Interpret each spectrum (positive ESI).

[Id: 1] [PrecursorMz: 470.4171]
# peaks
83.0855:3 C6H11+
88.1133:2
100.1125:53
327.2850:5
349.2405:4
350.2424:10
350.2556:2
407.3823:4
410.2713:2
417.3646:10
417.3827:9
435.2947:2
435.3857:25 C28H51O3+
435.4276:4
452.3930:2
453.3608:2
453.3985:10
470.4206:100 precursor
Annotation: The ion is C28H56NO4+. A better scan would help confirm this. Estimated probability 0.94. tR 201 s.

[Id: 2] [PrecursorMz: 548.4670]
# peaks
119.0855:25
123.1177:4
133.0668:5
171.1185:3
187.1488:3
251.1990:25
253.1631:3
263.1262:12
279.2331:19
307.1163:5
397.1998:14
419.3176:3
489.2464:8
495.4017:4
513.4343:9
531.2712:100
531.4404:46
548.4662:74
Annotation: Mass differences fit NH3 to 531.4404. Small ions: 119.0855 C9H11+. tR 201 s.

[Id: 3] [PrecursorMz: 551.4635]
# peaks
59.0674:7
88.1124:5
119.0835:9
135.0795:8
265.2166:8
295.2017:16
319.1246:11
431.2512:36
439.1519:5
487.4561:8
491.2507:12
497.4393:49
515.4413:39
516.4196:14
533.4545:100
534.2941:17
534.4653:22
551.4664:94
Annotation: Mass differences fit H2O to 533.4545, 2 H2O to 515.4413. Small ions: 88.1124 C5H14N+. tR 201 s.

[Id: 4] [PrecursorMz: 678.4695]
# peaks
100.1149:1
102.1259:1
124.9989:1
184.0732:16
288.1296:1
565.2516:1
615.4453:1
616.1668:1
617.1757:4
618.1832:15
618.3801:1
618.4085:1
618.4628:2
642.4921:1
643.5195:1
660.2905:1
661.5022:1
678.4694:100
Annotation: Tentatively the lipid PC 27:1;O (C35H68NO9P, [M+H]+). tR 202 s.

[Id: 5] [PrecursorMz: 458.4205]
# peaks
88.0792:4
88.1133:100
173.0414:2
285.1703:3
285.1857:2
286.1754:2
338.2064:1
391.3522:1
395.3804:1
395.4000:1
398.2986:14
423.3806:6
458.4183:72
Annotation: Small ions: 88.1133 C5H14N+. Tentative formulas, best first: C27H56NO4+ 0.43. tR 204 s.

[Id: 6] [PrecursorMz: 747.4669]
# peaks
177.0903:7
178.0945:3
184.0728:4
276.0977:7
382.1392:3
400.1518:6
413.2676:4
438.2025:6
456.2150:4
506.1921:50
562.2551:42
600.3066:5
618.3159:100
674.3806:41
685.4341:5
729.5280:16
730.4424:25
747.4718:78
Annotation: Mass differences fit NH3 to 730.4424. Tentative formulas, best first: C43H63N4O7+ 0.11. tR 210 s.

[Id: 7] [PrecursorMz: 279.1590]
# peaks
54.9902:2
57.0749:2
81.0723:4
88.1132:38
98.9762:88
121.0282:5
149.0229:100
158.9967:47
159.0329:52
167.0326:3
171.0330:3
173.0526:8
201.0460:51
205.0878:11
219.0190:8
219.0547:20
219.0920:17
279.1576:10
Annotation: Probably not a sample metabolite as such: calcium adduct ion, CaC10H27N2O4+. Estimated probability 0.73. tR 210 s.

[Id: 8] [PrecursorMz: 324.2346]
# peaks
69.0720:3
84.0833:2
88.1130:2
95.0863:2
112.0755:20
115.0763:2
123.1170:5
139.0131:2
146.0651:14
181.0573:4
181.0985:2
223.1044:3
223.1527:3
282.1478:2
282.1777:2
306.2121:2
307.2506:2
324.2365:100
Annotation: Small ions: 123.1170 C9H15+, 115.0763 C6H11O2+, 95.0863 C7H11+, 88.1130 C5H14N+. tR 211 s.

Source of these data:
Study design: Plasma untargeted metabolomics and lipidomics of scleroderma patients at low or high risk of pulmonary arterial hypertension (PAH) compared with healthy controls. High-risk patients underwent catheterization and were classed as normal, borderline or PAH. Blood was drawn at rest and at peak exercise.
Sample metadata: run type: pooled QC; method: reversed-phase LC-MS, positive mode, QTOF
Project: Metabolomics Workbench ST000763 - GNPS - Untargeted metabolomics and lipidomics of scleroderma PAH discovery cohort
